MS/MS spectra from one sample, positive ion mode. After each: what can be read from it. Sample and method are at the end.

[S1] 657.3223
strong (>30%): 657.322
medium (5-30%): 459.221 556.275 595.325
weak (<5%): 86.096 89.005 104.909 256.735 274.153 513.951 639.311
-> Ion C30H46N6NaO9+, likely [M+Na]+ of C30H46N6O9; structure open. Class: Polypeptides. tR 2.3 min.
Annotated peaks: 86.096 = C5H12N+; 274.153 = C13H21N3NaO2+; 595.325 = C29H44N6NaO6+ (CH2O3 lost); 639.311 = C30H44N6NaO8+ (H2O lost); 657.322 = C30H46N6NaO9+ (precursor)

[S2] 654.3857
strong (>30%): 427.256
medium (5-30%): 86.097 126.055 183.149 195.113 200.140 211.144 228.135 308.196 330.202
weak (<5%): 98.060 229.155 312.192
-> [M+H]+ of C30H51N7O9; a weak lead is CCC(C)C(NC(=O)C(N)CC(N)=O)C(=O)N1CCCC1C(=O)N1CCCC1C(=O)NC(CC(C)C)C(=O)NC(C(=O)O)C(C)O or something close to it. Class: Polypeptides. tR 2.3 min.
Annotated peaks: 86.097 = C5H12N+; 98.060 = C5H8NO+; 126.055 = C6H8NO2+; 183.149 = C10H19N2O+; 195.113 = C10H15N2O2+; 200.140 = C9H18N3O2+; 211.144 = C11H19N2O2+; 228.135 = C10H18N3O3+; 229.155 = C11H21N2O3+; 308.196 = C16H26N3O3+; 330.202 = C15H28N3O5+; 427.256 = C20H35N4O6+
Chance of each structure for C30H51N7O9 [M+H]+: CCC(C)C(NC(=O)C(N)CC(N)=O)C(=O)N1CCCC1C(=O)N1CCCC1C(=O)NC(CC(C)C)C(=O)NC(C(=O)O)C(C)O (0.51); CC(C)CC(NC(=O)C1CCCN1C(=O)C1CCCN1C(=O)C(CC(C)C)NC(=O)C(N)CC(N)=O)C(=O)NC(C(=O)O)C(C)O (0.06); CCC(C)C(NC(=O)C1CCCN1C(=O)C1CCCN1C(=O)C(NC(=O)C(N)CC(N)=O)C(C)CC)C(=O)NC(C(=O)O)C(C)O (in silico) (0.03); other (0.40)

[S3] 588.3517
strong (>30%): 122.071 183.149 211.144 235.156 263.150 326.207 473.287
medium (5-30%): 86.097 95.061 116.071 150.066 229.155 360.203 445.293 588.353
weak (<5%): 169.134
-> Ion C29H46N7O6+, likely [M+H]+ of C29H45N7O6; structure open. tR 2.5 min.
Annotated peaks: 86.097 = C5H12N+; 95.061 = C5H7N2+; 116.071 = C5H10NO2+; 122.071 = C6H8N3+; 150.066 = C7H8N3O+; 169.134 = C9H17N2O+; 183.149 = C10H19N2O+; 211.144 = C11H19N2O2+; 229.155 = C11H21N2O3+; 235.156 = C12H19N4O+; 326.207 = C16H28N3O4+; 360.203 = C18H26N5O3+; 445.293 = C23H37N6O3+; 473.287 = C24H37N6O4+; 588.353 = C29H46N7O6+ (precursor)

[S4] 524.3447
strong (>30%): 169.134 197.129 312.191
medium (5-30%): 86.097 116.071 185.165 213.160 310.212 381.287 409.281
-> [M+H]+ of C26H45N5O6; a weak lead is CC(C)CC(NC(=O)C(N)C(C)C)C(=O)N1CCCC1C(=O)NC(C(=O)N1CCCC1C(=O)O)C(C)C or something close to it. Class: Polypeptides. tR 2.5 min.
Annotated peaks: 86.097 = C5H12N+; 116.071 = C5H10NO2+; 169.134 = C9H17N2O+; 185.165 = C10H21N2O+; 197.129 = C10H17N2O2+; 213.160 = C11H21N2O2+; 310.212 = C16H28N3O3+; 312.191 = C15H26N3O4+; 381.287 = C20H37N4O3+; 409.281 = C21H37N4O4+
Chance of each structure for C26H45N5O6 [M+H]+: CC(C)CC(NC(=O)C(N)C(C)C)C(=O)N1CCCC1C(=O)NC(C(=O)N1CCCC1C(=O)O)C(C)C (0.59); CCC(C)C(NC(=O)C(N)C(C)C)C(=O)N1CCCC1C(=O)NC(C(=O)N1CCCC1C(=O)O)C(C)C (in silico) (0.03); other (0.38)

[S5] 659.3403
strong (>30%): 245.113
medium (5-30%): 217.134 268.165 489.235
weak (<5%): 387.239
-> Likely CC(NC(=O)C(N)C(C)C)C(=O)N1CCCC1C(=O)NC(Cc1ccccc1)C(=O)N1CCCC1C(=O)NC(CCC(=O)O)C(=O)O or a close isomer (C32H46N6O9, [M+H]+). Class: Carboxylic acids and derivatives. tR 2.4 min.
Annotated peaks: 217.134 = C13H17N2O+; 245.113 = C10H17N2O5+; 268.165 = C13H22N3O3+; 489.235 = C24H33N4O7+
Chance of each structure for C32H46N6O9 [M+H]+: CC(NC(=O)C(N)C(C)C)C(=O)N1CCCC1C(=O)NC(Cc1ccccc1)C(=O)N1CCCC1C(=O)NC(CCC(=O)O)C(=O)O (0.79); other (0.21)

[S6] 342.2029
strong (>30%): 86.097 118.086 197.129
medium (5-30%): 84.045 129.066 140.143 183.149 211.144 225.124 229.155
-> Tentative composition C16H28N3O5+. tR 2.3 min.
Annotated peaks: 84.045 = C4H6NO+; 86.097 = C5H12N+; 118.086 = C5H12NO2+; 129.066 = C5H9N2O2+; 140.143 = C9H18N+; 183.149 = C10H19N2O+; 197.129 = C10H17N2O2+; 211.144 = C11H19N2O2+; 225.124 = C11H17N2O3+; 229.155 = C11H21N2O3+

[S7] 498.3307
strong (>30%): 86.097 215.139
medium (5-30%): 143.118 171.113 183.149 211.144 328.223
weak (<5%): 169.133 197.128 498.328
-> Ion C24H44N5O6+, likely [M+H]+ of C24H43N5O6; structure open. tR 2.6 min.
Annotated peaks: 86.097 = C5H12N+; 143.118 = C7H15N2O+; 169.133 = C9H17N2O+; 171.113 = C8H15N2O2+; 183.149 = C10H19N2O+; 197.128 = C10H17N2O2+; 211.144 = C11H19N2O2+; 215.139 = C10H19N2O3+; 328.223 = C16H30N3O4+; 498.328 = C24H44N5O6+ (precursor)

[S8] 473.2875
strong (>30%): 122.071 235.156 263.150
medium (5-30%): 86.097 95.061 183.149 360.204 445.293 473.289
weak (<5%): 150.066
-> Fragments with one fitting formula: 122.071 C6H8N3+, 95.061 C5H7N2+, 86.097 C5H12N+. Candidate ion formulas, none certain: C24H37N6O4+ (score 0.15, explains 100%). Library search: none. tR 2.5 min.

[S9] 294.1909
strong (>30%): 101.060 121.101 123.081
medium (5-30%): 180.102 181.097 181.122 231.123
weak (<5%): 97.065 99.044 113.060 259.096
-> Candidate ion formulas, none certain: C13H28NO6+ (score 0.68, explains 80%). If right, neutral C13H24O6, [M+NH4]+. Under C13H28NO6+: peaks explained: 231.123 C11H19O5+, 181.122 C11H17O2+, 180.102 C10H14NO2+, 123.081 C8H11O+, 121.101 C9H13+, 113.060 C6H9O2+, 101.060 C5H9O2+, 99.044 C5H7O2+, 97.065 C6H9O+. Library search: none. tR 2.3 min.

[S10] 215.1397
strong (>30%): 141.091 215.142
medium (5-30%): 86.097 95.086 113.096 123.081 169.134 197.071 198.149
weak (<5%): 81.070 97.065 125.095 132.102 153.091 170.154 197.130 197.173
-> Precursor loses CH2O2 to 169.134, C5H7NO3 to 86.097. Fragments with one fitting formula: 169.134 C9H17N2O+, 141.091 C8H13O2+, 123.081 C8H11O+, 113.096 C7H13O+, 97.065 C6H9O+, 95.086 C7H11+, 86.097 C5H12N+. Formula: undetermined. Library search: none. tR 2.3 min.

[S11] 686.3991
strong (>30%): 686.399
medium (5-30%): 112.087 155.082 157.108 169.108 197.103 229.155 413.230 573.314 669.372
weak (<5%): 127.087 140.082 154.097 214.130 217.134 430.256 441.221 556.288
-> [M+H]+ of C33H51N9O7; a weak lead is CCC(C)C(NC(=O)C1CCCN1C(=O)C(Cc1ccccc1)NC(=O)C1CCCN1C(=O)CNC(=O)C(N)CCCNC(=N)N)C(=O)O or something close to it. Class: Polypeptides. tR 2.6 min.
Annotated peaks: 112.087 = C5H10N3+; 127.087 = C6H11N2O+; 140.082 = C6H10N3O+; 154.097 = C7H12N3O+; 155.082 = C7H11N2O2+; 157.108 = C6H13N4O+; 169.108 = C7H13N4O+; 197.103 = C8H13N4O2+; 214.130 = C8H16N5O2+; 217.134 = C13H17N2O+; 229.155 = C11H21N2O3+; 441.221 = C17H29N8O6+; 556.288 = C27H38N7O6+; 573.314 = C27H41N8O6+; 669.372 = C33H49N8O7+ (NH3 lost); 686.399 = C33H52N9O7+ (precursor)
Chance of each structure for C33H51N9O7 [M+H]+: CCC(C)C(NC(=O)C1CCCN1C(=O)C(Cc1ccccc1)NC(=O)C1CCCN1C(=O)CNC(=O)C(N)CCCNC(=N)N)C(=O)O (0.69); other (0.31)

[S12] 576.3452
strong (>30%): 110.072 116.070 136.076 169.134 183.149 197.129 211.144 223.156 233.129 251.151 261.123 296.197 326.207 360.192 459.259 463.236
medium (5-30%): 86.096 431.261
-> Fragments with one fitting formula: 169.134 C9H17N2O+, 136.076 C8H10NO+, 116.070 C5H10NO2+, 86.096 C5H12N+. Formula: undetermined. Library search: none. tR 2.5 min.

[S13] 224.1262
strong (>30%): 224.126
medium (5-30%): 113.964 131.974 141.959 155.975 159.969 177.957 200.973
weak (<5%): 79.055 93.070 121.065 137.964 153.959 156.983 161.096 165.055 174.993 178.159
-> Ion formula C10H19NNaO3+; adduct and structure open. Another ion of the same compound would help confirm this. tR 2.6 min.

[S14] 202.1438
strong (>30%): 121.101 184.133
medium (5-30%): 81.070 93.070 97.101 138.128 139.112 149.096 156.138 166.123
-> [M+H]+ of C10H19NO3; best candidate, uncertain: 10-amino-10-oxodecanoic acid, NC(=O)CCCCCCCCC(=O)O. Class: Fatty Acyls. tR 2.6 min.
Annotated peaks: 81.070 = C6H9+; 93.070 = C7H9+; 97.101 = C7H13+; 121.101 = C9H13+ (CH7NO3 lost); 138.128 = C9H16N+ (CH2O2 + H2O lost); 139.112 = C9H15O+ (CH5NO2 lost); 149.096 = C10H13O+ (2 H2O + NH3 lost); 156.138 = C9H18NO+ (CH2O2 lost); 166.123 = C10H16NO+ (2 H2O lost); 184.133 = C10H18NO2+ (H2O lost)
Chance of each structure for C10H19NO3 [M+H]+: 10-amino-10-oxodecanoic acid, NC(=O)CCCCCCCCC(=O)O (0.62); 8-amino-3,6-dimethyl-8-oxooctanoic acid, CC(CCC(C)CC(=O)O)CC(N)=O (0.08); other (0.30)

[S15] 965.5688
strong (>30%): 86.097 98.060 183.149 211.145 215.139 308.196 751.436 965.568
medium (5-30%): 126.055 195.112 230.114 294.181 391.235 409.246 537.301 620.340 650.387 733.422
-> Tentative composition C45H77N10O13+. tR 2.6 min.
Annotated peaks: 86.097 = C5H12N+; 98.060 = C5H8NO+; 126.055 = C6H8NO2+; 183.149 = C10H19N2O+; 195.112 = C10H15N2O2+; 211.145 = C11H19N2O2+; 215.139 = C10H19N2O3+; 294.181 = C15H24N3O3+; 308.196 = C16H26N3O3+; 965.568 = C45H77N10O13+ (precursor)

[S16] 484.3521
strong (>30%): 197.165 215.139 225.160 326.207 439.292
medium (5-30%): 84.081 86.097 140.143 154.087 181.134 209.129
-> Fragments with one fitting formula: 154.087 C8H12NO2+, 140.143 C9H18N+, 86.097 C5H12N+, 84.081 C5H10N+. Formula: undetermined. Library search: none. tR 2.5 min.

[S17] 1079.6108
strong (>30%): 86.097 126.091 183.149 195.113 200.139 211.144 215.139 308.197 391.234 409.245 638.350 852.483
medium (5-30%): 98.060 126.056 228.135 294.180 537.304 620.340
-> [M+H]+ of C49H82N12O15; a weak lead is CCC(C)C(NC(=O)C(N)CC(N)=O)C(=O)N1CCCC1C(=O)N1CCCC1C(=O)NC(CC(C)C)C(=O)NC(C(=O)NC(CCC(N)=O)C(=O)NC(C(=O)N1CCCC1C(=O)NC(C(=O)O)C(C)C)C(C)O)C(C)O or something close to it. tR 2.6 min.
Annotated peaks: 86.097 = C5H12N+; 98.060 = C5H8NO+; 126.056 = C6H8NO2+; 126.091 = C7H12NO+; 183.149 = C10H19N2O+; 195.113 = C10H15N2O2+; 200.139 = C9H18N3O2+; 211.144 = C11H19N2O2+; 215.139 = C10H19N2O3+; 228.135 = C10H18N3O3+; 308.197 = C16H26N3O3+
Chance of each structure for C49H82N12O15 [M+H]+: CCC(C)C(NC(=O)C(N)CC(N)=O)C(=O)N1CCCC1C(=O)N1CCCC1C(=O)NC(CC(C)C)C(=O)NC(C(=O)NC(CCC(N)=O)C(=O)NC(C(=O)N1CCCC1C(=O)NC(C(=O)O)C(C)C)C(C)O)C(C)O (0.29); other (0.71)

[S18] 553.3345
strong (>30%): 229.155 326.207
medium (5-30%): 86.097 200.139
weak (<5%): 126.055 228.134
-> [M+H]+ of C26H44N6O7; a weak lead is CCC(C)C(NC(=O)C(N)CC(N)=O)C(=O)N1CCCC1C(=O)N1CCCC1C(=O)NC(CC(C)C)C(=O)O or something close to it. Class: Polypeptides. tR 2.5 min.
Annotated peaks: 86.097 = C5H12N+; 126.055 = C6H8NO2+; 200.139 = C9H18N3O2+; 228.134 = C10H18N3O3+; 229.155 = C11H21N2O3+; 326.207 = C16H28N3O4+
Chance of each structure for C26H44N6O7 [M+H]+: CCC(C)C(NC(=O)C(N)CC(N)=O)C(=O)N1CCCC1C(=O)N1CCCC1C(=O)NC(CC(C)C)C(=O)O (0.30); CCC(C)C(NC(=O)C1CCCN1C(=O)C1CCCN1C(=O)C(NC(=O)C(N)CC(N)=O)C(C)CC)C(=O)O (in silico) (0.10); other (0.60)

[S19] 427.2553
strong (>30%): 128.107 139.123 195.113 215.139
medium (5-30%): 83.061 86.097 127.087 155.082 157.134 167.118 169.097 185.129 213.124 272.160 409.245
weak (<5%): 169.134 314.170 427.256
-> Ion C20H35N4O6+, likely [M+H]+ of C20H34N4O6; structure open. tR 2.2 min.
Annotated peaks: 83.061 = C4H7N2+; 86.097 = C5H12N+; 127.087 = C6H11N2O+; 128.107 = C7H14NO+; 139.123 = C8H15N2+; 155.082 = C7H11N2O2+; 157.134 = C8H17N2O+; 167.118 = C9H15N2O+; 169.097 = C8H13N2O2+; 169.134 = C9H17N2O+; 185.129 = C9H17N2O2+; 195.113 = C10H15N2O2+; 213.124 = C10H17N2O3+; 215.139 = C10H19N2O3+; 272.160 = C12H22N3O4+; 314.170 = C14H24N3O5+; 409.245 = C20H33N4O5+ (H2O lost); 427.256 = C20H35N4O6+ (precursor)

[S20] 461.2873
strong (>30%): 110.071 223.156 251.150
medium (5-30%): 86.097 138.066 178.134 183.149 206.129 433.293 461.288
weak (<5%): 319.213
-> Fragments with one fitting formula: 138.066 C6H8N3O+, 110.071 C5H8N3+, 86.097 C5H12N+. Candidate ion formulas, none certain: C23H37N6O4+ (score 0.13, explains 100%). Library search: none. tR 2.4 min.

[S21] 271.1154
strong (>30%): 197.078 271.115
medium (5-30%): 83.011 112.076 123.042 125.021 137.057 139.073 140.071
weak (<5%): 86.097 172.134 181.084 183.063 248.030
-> Tentative composition C11H20NaO6+. tR 2.3 min.
Annotated peaks: 83.011 = C2H4NaO2+; 123.042 = C5H8NaO2+; 125.021 = C4H6NaO3+; 137.057 = C6H10NaO2+; 139.073 = C6H12NaO2+; 181.084 = C8H14NaO3+ (C3H6O3 lost); 183.063 = C7H12NaO4+ (C4H8O2 lost); 197.078 = C8H14NaO4+ (C3H6O2 lost); 271.115 = C11H20NaO6+ (precursor)

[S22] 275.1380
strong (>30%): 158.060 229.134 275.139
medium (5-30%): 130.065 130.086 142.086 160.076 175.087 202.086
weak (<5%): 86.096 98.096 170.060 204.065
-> Ion C15H19N2O3+, likely [M+H]+ of C15H18N2O3; structure open. Class: Carboxylic acids and derivatives. tR 2.2 min.
Annotated peaks: 86.096 = C5H12N+; 98.096 = C6H12N+; 130.065 = C9H8N+; 130.086 = C6H12NO2+; 142.086 = C7H12NO2+; 158.060 = C10H8NO+; 160.076 = C10H10NO+; 170.060 = C11H8NO+; 175.087 = C10H11N2O+; 202.086 = C12H12NO2+ (C3H7NO lost); 204.065 = C11H10NO3+ (C4H9N lost); 229.134 = C14H17N2O+ (CH2O2 lost); 275.139 = C15H19N2O3+ (precursor)
Chance of each structure for C15H18N2O3 [M+H]+: CC(C)C1NC(C(=O)O)CC12C(=O)Nc1ccccc12 (in silico) (0.16); other (0.84)

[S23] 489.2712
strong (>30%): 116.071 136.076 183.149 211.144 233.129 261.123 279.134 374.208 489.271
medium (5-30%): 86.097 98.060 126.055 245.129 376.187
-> [M+H]+ of C25H36N4O6; a weak lead is CC(C)CC(N)C(=O)N1CCCC1C(=O)NC(Cc1ccc(O)cc1)C(=O)N1CCCC1C(=O)O or something close to it. Class: Polypeptides. tR 2.3 min.
Annotated peaks: 86.097 = C5H12N+; 98.060 = C5H8NO+; 116.071 = C5H10NO2+; 126.055 = C6H8NO2+; 136.076 = C8H10NO+; 183.149 = C10H19N2O+; 211.144 = C11H19N2O2+; 233.129 = C13H17N2O2+; 245.129 = C14H17N2O2+; 261.123 = C14H17N2O3+; 279.134 = C14H19N2O4+; 374.208 = C20H28N3O4+; 376.187 = C19H26N3O5+; 489.271 = C25H37N4O6+ (precursor)
Chance of each structure for C25H36N4O6 [M+H]+: CC(C)CC(N)C(=O)N1CCCC1C(=O)NC(Cc1ccc(O)cc1)C(=O)N1CCCC1C(=O)O (0.34); CCC(C)C(N)C(=O)N1CCCC1C(=O)NC(Cc1ccc(O)cc1)C(=O)N1CCCC1C(=O)O (in silico) (0.06); other (0.60)

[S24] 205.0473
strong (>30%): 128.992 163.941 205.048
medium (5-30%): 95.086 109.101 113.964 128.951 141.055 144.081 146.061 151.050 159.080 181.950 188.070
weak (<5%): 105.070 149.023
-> Tentative composition C9H10NaO4+. Another ion of the same compound would help confirm this. tR 2.3 min.

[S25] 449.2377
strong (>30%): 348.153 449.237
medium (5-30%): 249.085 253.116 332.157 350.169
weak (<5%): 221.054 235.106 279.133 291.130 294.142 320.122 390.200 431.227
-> Tentative composition C22H33N4O6+. This scan alone may not settle the call. tR 2.2 min.

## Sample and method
Sample origin: Amycolatopsis
Instrument: Q-Exactive
Preparation in this study: Cell culture extracts analysed by LC-MS/MS on a Q-Exactive instrument.
Study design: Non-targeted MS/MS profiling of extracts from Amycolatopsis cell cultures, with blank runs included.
Method: Q-Exactive LC-MS/MS
Material: cell culture extract
Title: Amycolatopsis Extracts
